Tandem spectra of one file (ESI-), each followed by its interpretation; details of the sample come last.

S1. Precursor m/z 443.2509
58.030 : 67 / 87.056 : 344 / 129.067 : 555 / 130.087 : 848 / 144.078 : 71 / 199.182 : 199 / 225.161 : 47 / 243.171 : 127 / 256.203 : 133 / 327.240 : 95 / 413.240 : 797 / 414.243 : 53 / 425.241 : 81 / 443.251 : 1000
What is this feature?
Ion C20H35N4O7-, likely [M-H]- of C20H36N4O7; structure open. Confidence 0.83. Collision energy 27.5.
Peak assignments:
- 58.030 = C2H4NO-
- 87.056 = C3H7N2O-
- 129.067 = C5H9N2O2-
- 130.087 = C6H12NO2-
- 144.078 = C5H10N3O2-
- 199.182 = C11H23N2O-
- 225.161 = C12H21N2O2-
- 243.171 = C12H23N2O3-
- 256.203 = C13H26N3O2-
- 327.240 = C16H31N4O3-
- 413.240 = C19H33N4O6-
- 425.241 = C20H33N4O6-
- 443.251 = C20H35N4O7- (precursor)

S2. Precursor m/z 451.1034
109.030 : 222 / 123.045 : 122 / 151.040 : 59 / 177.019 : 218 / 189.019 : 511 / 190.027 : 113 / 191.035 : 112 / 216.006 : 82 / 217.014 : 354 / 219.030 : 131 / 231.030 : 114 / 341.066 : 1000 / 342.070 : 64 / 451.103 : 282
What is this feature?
Ion C24H19O9-, likely [M-H]- of C24H20O9; structure open. Class: Flavonoids. Confidence 1.00. Collision energy 27.5.
Chance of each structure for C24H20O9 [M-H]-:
- Cinchonain-Ib, O=C1CC(c2ccc(O)c(O)c2)c2c(cc(O)c3c2OC(c2ccc(O)c(O)c2)C(O)C3)O1: 0.30
- cinchonain Id, O=C1CC(c2ccc(O)c(O)c2)c2c(O)cc3c(c2O1)CC(O)C(c1ccc(O)c(O)c1)O3: 0.21
- O=C1CC(c2ccc(O)c(O)c2)c2c(cc3c(c2O)CC(O)C(c2ccc(O)c(O)c2)O3)O1: 0.05
- other: 0.44
Peak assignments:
- 109.030 = C6H5O2-
- 123.045 = C7H7O2-
- 151.040 = C8H7O3-
- 177.019 = C9H5O4-
- 190.027 = C10H6O4-•
- 191.035 = C10H7O4-
- 219.030 = C11H7O5-
- 231.030 = C12H7O5-
- 341.066 = C18H13O7-
- 451.103 = C24H19O9- (precursor)

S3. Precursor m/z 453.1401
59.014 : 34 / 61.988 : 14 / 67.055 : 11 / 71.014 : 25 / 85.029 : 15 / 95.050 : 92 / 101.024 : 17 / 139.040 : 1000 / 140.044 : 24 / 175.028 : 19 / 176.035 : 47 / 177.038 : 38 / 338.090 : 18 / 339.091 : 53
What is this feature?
Tentative composition C21H25O11-. Confidence 0.89. Collision energy 27.5.
Peak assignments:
- 95.050 = C6H7O-
- 139.040 = C7H7O3-

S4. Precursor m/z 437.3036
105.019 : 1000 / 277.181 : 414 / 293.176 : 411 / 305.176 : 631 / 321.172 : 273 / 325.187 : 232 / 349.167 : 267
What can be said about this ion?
Fragments with one fitting formula: 105.019 C3H5O4-. Tentative formulas, best first: C24H41N2O5- 0.14. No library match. Collision energy 27.5.

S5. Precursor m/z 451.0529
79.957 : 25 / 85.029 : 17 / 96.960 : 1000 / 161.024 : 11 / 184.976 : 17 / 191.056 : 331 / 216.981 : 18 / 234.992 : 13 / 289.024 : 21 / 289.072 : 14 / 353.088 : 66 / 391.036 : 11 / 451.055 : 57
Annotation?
Tentative composition C16H19O13S-. Confidence 0.70. Collision energy 27.5.
Chance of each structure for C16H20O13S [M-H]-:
- O=C(CC(OS(=O)(=O)O)c1ccc(O)c(O)c1)OC1CC(O)(C(=O)O)CC(O)C1O (in silico): 0.11
- other: 0.89
Peak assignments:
- 96.960 = HO4S-
- 191.056 = C7H11O6-
- 353.088 = C16H17O9-
- 451.055 = C16H19O13S- (precursor)

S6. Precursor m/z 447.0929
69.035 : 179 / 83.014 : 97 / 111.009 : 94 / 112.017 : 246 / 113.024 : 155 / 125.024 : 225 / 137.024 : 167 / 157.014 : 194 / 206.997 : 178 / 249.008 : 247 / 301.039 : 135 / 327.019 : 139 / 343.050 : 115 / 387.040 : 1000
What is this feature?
Fragments with one fitting formula: 157.014 C6H5O5-, 125.024 C6H5O3-, 113.024 C5H5O3-, 111.009 C5H3O3-, 83.014 C4H3O2-, 69.035 C4H5O-. Possible markers: 113.024 (hexuronic acid or hexose fragment). No formula scored well. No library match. Collision energy 27.5.

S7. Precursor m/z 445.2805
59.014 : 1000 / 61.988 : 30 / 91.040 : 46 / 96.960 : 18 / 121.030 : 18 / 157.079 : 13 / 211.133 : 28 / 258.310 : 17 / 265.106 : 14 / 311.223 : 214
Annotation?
Tentative composition C23H41O8-. Confidence 0.73. Collision energy 27.5.
Peak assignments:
- 59.014 = C2H3O2-
- 91.040 = C3H7O3-
- 311.223 = C18H31O4-

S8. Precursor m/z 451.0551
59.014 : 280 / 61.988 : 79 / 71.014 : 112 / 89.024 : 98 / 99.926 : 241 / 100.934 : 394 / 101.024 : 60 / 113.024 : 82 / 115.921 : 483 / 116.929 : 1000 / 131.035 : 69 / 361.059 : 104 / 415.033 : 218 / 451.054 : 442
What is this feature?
Neutral losses: 2 H2O to 415.033. Fragments with one fitting formula: 131.035 C5H7O4-, 113.024 C5H5O3-, 101.024 C4H5O3-, 89.024 C3H5O3-, 71.014 C3H3O2-, 59.014 C2H3O2-. No formula scored well. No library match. Collision energy 27.5.

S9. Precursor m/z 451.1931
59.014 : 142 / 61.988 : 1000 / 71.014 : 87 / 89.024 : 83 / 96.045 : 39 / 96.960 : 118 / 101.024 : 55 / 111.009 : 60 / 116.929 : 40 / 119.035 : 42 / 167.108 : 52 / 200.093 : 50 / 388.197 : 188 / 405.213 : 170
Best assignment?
Tentative formulas, best first: C18H31N2O11- 0.86. Under C18H31N2O11-: main product ions: 200.093 C9H14NO4-, 167.108 C10H15O2-, 119.035 C4H7O4-, 111.009 C5H3O3-, 101.024 C4H5O3-, 89.024 C3H5O3-, 71.014 C3H3O2-, 59.014 C2H3O2-. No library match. Collision energy 27.5.

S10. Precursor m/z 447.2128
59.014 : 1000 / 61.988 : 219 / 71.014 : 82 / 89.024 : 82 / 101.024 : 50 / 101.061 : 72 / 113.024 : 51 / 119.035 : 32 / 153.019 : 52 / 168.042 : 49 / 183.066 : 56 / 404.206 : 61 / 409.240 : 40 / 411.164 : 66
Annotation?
Fragments with one fitting formula: 113.024 C5H5O3-, 101.061 C5H9O2-, 89.024 C3H5O3-, 71.014 C3H3O2-, 59.014 C2H3O2-. Tentative formulas, best first: C23H31N2O7- 0.14. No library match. Collision energy 27.5.

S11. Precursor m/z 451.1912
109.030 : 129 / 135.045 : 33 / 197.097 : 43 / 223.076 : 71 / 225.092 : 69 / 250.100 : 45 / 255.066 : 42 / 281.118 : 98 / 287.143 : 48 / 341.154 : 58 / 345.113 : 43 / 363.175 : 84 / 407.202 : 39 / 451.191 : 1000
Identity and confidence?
Tentative composition C30H27O4-. Confidence 0.89. Collision energy 27.5.
Peak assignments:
- 109.030 = C6H5O2-
- 135.045 = C8H7O2-
- 197.097 = C14H13O-
- 223.076 = C15H11O2-
- 225.092 = C15H13O2-
- 250.100 = C17H14O2-•
- 255.066 = C15H11O4-
- 281.118 = C18H17O3-
- 287.143 = C21H19O-
- 341.154 = C24H21O2-
- 345.113 = C22H17O4-
- 363.175 = C27H23O-
- 407.202 = C29H27O2-
- 451.191 = C30H27O4- (precursor)

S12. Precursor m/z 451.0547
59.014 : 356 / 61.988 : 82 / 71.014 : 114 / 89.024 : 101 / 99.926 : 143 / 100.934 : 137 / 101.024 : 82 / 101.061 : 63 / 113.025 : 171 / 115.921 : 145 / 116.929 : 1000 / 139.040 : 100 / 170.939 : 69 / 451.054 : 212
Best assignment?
Fragments with one fitting formula: 139.040 C7H7O3-, 113.025 C5H5O3-, 101.061 C5H9O2-, 101.024 C4H5O3-, 89.024 C3H5O3-, 71.014 C3H3O2-, 59.014 C2H3O2-. Possible markers: 113.025 (hexuronic acid or hexose fragment). No formula scored well. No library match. Collision energy 27.5.

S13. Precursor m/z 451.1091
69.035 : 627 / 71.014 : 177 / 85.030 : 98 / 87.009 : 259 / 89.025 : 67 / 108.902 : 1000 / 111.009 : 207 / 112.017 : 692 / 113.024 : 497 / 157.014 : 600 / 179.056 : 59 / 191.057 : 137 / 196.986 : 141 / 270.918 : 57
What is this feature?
Tentative composition C17H23O14-. Confidence 0.65. Collision energy 27.5.
Peak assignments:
- 69.035 = C4H5O-
- 71.014 = C3H3O2-
- 85.030 = C4H5O2-
- 87.009 = C3H3O3-
- 89.025 = C3H5O3-
- 111.009 = C5H3O3-
- 112.017 = C5H4O3-•
- 113.024 = C5H5O3-
- 157.014 = C6H5O5-
- 179.056 = C6H11O6-
- 191.057 = C7H11O6-

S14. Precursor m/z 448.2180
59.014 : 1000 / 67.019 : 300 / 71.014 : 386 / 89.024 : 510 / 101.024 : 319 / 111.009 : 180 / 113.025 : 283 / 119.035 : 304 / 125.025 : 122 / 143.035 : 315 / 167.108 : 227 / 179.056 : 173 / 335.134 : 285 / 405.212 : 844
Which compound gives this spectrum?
Tentative composition C20H34NO10-. Confidence 0.53. Collision energy 27.5.
Peak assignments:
- 59.014 = C2H3O2-
- 67.019 = C4H3O-
- 71.014 = C3H3O2-
- 89.024 = C3H5O3-
- 101.024 = C4H5O3-
- 111.009 = C5H3O3-
- 113.025 = C5H5O3-
- 119.035 = C4H7O4-
- 125.025 = C6H5O3-
- 143.035 = C6H7O4-
- 167.108 = C10H15O2-
- 179.056 = C6H11O6-
- 335.134 = C14H23O9-
- 405.212 = C19H33O9-

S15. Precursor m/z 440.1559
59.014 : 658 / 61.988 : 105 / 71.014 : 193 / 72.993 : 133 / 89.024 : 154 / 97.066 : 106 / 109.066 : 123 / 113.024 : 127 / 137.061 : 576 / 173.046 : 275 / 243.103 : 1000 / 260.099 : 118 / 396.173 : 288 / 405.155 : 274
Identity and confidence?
Tentative formulas, best first: C20H26NO10- 0.89. Under C20H26NO10-: peaks explained: 260.099 C7H18NO9-, 243.103 C15H15O3-, 173.046 C7H9O5-, 137.061 C8H9O2-, 113.024 C5H5O3-, 109.066 C7H9O-, 97.066 C6H9O-, 89.024 C3H5O3-, 72.993 C2HO3-, 71.014 C3H3O2-, 59.014 C2H3O2-. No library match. Collision energy 27.5.

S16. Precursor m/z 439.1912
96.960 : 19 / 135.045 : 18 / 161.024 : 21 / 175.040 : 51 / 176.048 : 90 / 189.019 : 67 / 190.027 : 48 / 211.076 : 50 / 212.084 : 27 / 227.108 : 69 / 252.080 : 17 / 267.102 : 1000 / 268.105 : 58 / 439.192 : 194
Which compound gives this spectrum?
Tentative formulas, best first: C21H31N2O6S- 0.29. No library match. Collision energy 27.5.

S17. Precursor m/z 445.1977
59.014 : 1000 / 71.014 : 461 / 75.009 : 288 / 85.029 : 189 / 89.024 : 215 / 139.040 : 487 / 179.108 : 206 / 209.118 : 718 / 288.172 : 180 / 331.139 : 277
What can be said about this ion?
Tentative composition C23H29N2O7-. Confidence 0.51. Collision energy 27.5.
Peak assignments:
- 59.014 = C2H3O2-
- 71.014 = C3H3O2-
- 75.009 = C2H3O3-
- 85.029 = C4H5O2-
- 89.024 = C3H5O3-
- 139.040 = C7H7O3-
- 179.108 = C11H15O2-
- 209.118 = C12H17O3-

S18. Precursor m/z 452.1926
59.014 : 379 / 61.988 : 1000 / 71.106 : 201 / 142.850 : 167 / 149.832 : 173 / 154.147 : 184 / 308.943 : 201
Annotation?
Fragments with one fitting formula: 59.014 C2H3O2-. Tentative formulas, best first: C22H30NO9- 0.27. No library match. Collision energy 27.5.

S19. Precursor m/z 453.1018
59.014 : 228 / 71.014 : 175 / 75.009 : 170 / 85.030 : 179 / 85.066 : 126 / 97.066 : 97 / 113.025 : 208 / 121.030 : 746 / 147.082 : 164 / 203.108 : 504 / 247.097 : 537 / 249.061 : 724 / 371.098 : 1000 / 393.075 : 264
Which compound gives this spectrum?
Fragments with one fitting formula: 113.025 C5H5O3-, 97.066 C6H9O-, 85.066 C5H9O-, 85.030 C4H5O2-, 75.009 C2H3O3-, 71.014 C3H3O2-, 59.014 C2H3O2-. Possible markers: 113.025 (hexuronic acid or hexose fragment). No formula scored well. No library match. Collision energy 27.5.

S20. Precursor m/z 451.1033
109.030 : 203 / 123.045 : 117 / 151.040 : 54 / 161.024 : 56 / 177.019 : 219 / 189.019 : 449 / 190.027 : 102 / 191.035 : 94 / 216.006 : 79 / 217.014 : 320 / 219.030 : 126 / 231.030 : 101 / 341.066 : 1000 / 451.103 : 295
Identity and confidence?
Ion C24H19O9-, likely [M-H]- of C24H20O9; structure open. Class: Flavonoids. Confidence 1.00. Collision energy 27.5.
Chance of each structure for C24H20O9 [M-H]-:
- Cinchonain-Ib, O=C1CC(c2ccc(O)c(O)c2)c2c(cc(O)c3c2OC(c2ccc(O)c(O)c2)C(O)C3)O1: 0.30
- cinchonain Id, O=C1CC(c2ccc(O)c(O)c2)c2c(O)cc3c(c2O1)CC(O)C(c1ccc(O)c(O)c1)O3: 0.21
- O=C1CC(c2ccc(O)c(O)c2)c2c(cc3c(c2O)CC(O)C(c2ccc(O)c(O)c2)O3)O1: 0.05
- other: 0.44
Peak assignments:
- 109.030 = C6H5O2-
- 123.045 = C7H7O2-
- 151.040 = C8H7O3-
- 161.024 = C9H5O3-
- 177.019 = C9H5O4-
- 190.027 = C10H6O4-•
- 191.035 = C10H7O4-
- 219.030 = C11H7O5-
- 231.030 = C12H7O5-
- 341.066 = C18H13O7-
- 451.103 = C24H19O9- (precursor)

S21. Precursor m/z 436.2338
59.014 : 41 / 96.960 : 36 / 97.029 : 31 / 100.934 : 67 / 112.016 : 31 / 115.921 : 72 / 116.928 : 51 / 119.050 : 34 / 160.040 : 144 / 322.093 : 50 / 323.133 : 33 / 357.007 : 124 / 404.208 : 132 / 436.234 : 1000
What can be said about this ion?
Tentative composition C23H34NO7-. Confidence 0.77. Collision energy 27.5.
Peak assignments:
- 59.014 = C2H3O2-
- 97.029 = C5H5O2-
- 112.016 = C5H4O3-•
- 119.050 = C8H7O-
- 160.040 = C9H6NO2-
- 322.093 = C15H16NO7-
- 404.208 = C22H30NO6-
- 436.234 = C23H34NO7- (precursor)

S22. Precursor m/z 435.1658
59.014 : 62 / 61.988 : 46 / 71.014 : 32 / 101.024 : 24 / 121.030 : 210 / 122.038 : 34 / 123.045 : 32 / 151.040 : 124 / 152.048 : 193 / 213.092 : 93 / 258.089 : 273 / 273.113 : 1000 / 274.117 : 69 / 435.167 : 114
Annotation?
[M-H]- of C22H28O9; a weak lead is COc1cc(CCc2cc(O)cc(OC3OC(CO)C(O)C(O)C3O)c2)cc(OC)c1 or something close to it. Confidence 0.51. Collision energy 27.5.
Peak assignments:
- 59.014 = C2H3O2-
- 121.030 = C7H5O2-
- 151.040 = C8H7O3-
- 152.048 = C8H8O3-•
- 213.092 = C14H13O2-
- 258.089 = C15H14O4-•
- 273.113 = C16H17O4-
- 435.167 = C22H27O9- (precursor)

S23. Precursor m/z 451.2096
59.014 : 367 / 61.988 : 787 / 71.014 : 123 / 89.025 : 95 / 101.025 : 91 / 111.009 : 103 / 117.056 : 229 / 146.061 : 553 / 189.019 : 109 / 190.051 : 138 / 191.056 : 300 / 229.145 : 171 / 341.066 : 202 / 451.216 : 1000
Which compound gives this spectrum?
Fragments with one fitting formula: 117.056 C5H9O3-, 111.009 C5H3O3-, 101.025 C4H5O3-, 89.025 C3H5O3-, 71.014 C3H3O2-, 59.014 C2H3O2-. Tentative formulas, best first: C22H31N2O8- 0.22. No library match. Collision energy 27.5.

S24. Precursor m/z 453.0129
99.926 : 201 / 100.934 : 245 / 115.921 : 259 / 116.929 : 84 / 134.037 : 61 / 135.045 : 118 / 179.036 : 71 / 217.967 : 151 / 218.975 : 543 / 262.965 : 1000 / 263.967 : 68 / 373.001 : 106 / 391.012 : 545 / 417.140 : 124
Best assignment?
Reads as inorganic or metal-containing ion. Confidence 0.80. Collision energy 27.5.

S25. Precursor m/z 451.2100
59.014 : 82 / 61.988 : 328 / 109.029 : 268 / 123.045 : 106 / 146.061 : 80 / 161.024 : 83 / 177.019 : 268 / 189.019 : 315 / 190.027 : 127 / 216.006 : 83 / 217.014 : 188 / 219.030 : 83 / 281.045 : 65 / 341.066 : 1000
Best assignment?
Fragments with one fitting formula: 123.045 C7H7O2-, 109.029 C6H5O2-, 59.014 C2H3O2-. No formula scored well. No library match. Collision energy 27.5.

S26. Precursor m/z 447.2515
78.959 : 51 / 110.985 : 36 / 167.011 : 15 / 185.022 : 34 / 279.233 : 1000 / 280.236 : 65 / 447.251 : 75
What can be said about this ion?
[M-H]- of C22H41O7P; a weak lead is CCCCCC=CCC=CCCCCCCCC(=O)OCC(O)COP(=O)(O)OC or something close to it. Confidence 0.56. Collision energy 27.5.
Chance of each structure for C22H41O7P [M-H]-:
- CCCCCC=CCC=CCCCCCCCC(=O)OCC(O)COP(=O)(O)OC: 0.56
- CCCCCC=CCC=CCCCCCCCC(=O)OC(CO)COP(=O)(O)OC (in silico): 0.06
- other: 0.38
Peak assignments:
- 78.959 = O3P-
- 279.233 = C18H31O2-
- 447.251 = C22H40O7P- (precursor)

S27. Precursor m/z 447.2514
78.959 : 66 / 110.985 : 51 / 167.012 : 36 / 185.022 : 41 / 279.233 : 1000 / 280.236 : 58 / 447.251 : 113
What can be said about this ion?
[M-H]- of C22H41O7P; a weak lead is CCCCCC=CCC=CCCCCCCCC(=O)OCC(O)COP(=O)(O)OC or something close to it. Class: Glycerophospholipids. Confidence 0.56. Collision energy 27.5.
Chance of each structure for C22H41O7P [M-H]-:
- CCCCCC=CCC=CCCCCCCCC(=O)OCC(O)COP(=O)(O)OC: 0.56
- CCCCCC=CCC=CCCCCCCCC(=O)OC(CO)COP(=O)(O)OC (in silico): 0.06
- other: 0.38
Peak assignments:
- 78.959 = O3P-
- 110.985 = CH4O4P-
- 185.022 = C4H10O6P-
- 279.233 = C18H31O2-
- 447.251 = C22H40O7P- (precursor)

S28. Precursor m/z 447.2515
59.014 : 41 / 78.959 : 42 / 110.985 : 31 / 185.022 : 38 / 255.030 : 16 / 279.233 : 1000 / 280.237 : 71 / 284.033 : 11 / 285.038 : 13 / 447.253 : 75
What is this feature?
[M-H]- of C22H41O7P; a weak lead is CCCCCC=CCC=CCCCCCCCC(=O)OCC(O)COP(=O)(O)OC or something close to it. Confidence 0.55. Collision energy 27.5.
Chance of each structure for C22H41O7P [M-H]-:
- CCCCCC=CCC=CCCCCCCCC(=O)OCC(O)COP(=O)(O)OC: 0.55
- CCCCCC=CCC=CCCCCCCCC(=O)OC(CO)COP(=O)(O)OC (in silico): 0.06
- other: 0.39
Peak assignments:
- 59.014 = C2H3O2-
- 78.959 = O3P-
- 279.233 = C18H31O2-
- 447.253 = C22H40O7P- (precursor)

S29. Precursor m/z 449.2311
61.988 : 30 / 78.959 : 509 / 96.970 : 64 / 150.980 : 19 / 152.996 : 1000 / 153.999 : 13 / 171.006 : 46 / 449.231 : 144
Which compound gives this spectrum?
A weak lead: LPA 18:2;O, C21H39O8P, [M-H]-. Confidence 0.94. Collision energy 27.5.
Peak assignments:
- 78.959 = O3P-
- 96.970 = H2O4P-
- 152.996 = C3H6O5P-
- 171.006 = C3H8O6P-
- 449.231 = C21H38O8P- (precursor)

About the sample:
Organism listed for the study: Stemona japonica
Instrument: Q Exactive
Project: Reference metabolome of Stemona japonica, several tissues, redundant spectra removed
